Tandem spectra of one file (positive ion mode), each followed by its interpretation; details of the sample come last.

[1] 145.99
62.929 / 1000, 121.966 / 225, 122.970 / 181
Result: Reads as inorganic or metal-containing ion. RT 11.4 min.

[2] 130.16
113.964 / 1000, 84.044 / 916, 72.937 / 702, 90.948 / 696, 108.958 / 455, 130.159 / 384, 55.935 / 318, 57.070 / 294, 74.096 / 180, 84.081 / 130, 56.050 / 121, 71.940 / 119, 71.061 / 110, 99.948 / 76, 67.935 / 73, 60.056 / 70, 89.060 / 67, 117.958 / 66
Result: Low-mass fragments fit 74.096 C4H12N+, 57.070 C4H9+. No confident formula. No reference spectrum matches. RT 11.4 min.

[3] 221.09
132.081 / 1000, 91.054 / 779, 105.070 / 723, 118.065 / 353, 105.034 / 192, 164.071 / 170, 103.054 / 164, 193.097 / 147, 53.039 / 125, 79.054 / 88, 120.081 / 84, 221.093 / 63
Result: Low-mass fragments fit 120.081 C8H10N+, 91.054 C7H7+, 79.054 C6H7+, 53.039 C4H5+. No confident formula. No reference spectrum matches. RT 11.4 min.

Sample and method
Mass spectrometer: Q Exactive
This injection: run type: standard; material: metabolite standard mixture 2 (amino acids, organic acids, sugars, lactones, carnitine, choline); method: MS/MS fragmentation, positive mode
Study: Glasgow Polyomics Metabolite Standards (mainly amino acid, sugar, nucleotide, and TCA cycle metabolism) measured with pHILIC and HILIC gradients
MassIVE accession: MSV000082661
